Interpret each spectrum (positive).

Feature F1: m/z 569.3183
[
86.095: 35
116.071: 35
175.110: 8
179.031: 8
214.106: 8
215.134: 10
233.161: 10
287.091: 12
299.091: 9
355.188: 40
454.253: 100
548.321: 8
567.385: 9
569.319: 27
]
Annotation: Small ions: 116.071 C5H10NO2+. RT 4.8 min.

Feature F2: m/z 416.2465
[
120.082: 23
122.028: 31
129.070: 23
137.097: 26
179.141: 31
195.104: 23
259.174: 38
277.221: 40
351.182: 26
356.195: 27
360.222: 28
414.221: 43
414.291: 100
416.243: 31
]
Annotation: Small ions: 137.097 C9H13O+, 129.070 C10H9+. RT 5.0 min.

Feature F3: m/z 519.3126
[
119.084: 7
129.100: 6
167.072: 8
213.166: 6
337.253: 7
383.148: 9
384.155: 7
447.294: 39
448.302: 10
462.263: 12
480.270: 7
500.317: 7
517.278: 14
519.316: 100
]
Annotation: Unassigned. RT 5.2 min.

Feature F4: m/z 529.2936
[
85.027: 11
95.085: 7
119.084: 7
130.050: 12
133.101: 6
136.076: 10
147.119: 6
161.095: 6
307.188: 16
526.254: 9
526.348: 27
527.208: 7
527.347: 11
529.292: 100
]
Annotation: Small ions: 136.076 C8H10NO+, 133.101 C10H13+, 130.050 C5H8NO3+, 95.085 C7H11+. RT 5.2 min.

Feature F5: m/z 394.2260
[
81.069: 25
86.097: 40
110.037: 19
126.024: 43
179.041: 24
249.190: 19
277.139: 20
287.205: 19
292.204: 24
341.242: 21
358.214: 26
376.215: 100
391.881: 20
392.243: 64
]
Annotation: Mass differences fit H2O to 376.215. Small ions: 86.097 C5H12N+. RT 5.2 min.

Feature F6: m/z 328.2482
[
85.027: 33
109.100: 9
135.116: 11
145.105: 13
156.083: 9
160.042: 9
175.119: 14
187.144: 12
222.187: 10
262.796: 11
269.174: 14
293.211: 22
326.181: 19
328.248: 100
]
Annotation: Best ion formula, uncertain: C18H34NO4+. RT 5.3 min.

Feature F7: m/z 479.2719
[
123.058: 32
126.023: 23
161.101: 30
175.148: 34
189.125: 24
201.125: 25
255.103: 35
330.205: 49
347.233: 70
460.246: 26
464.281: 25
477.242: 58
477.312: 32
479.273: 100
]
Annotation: Best ion formula, uncertain: C25H39N2O7+. This scan alone may not settle the call. RT 5.4 min.

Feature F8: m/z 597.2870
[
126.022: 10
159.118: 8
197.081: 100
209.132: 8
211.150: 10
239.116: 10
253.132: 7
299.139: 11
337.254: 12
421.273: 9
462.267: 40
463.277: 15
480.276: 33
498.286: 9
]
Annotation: Not annotated. RT 5.8 min.

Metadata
Organism: Mus musculus
Mass spectrometer: maXis
Study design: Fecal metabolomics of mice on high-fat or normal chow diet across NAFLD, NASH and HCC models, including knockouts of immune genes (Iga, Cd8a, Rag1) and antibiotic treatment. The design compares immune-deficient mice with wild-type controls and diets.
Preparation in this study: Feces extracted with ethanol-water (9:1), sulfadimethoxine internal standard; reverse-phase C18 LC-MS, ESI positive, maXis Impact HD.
Extract: ethanol-water (9:1)
Health: NASH, obesity, HCC, ABX
Treatment: high-fat diet
Time: 11 months
Strain: C57Bl/6
Material: feces
Method: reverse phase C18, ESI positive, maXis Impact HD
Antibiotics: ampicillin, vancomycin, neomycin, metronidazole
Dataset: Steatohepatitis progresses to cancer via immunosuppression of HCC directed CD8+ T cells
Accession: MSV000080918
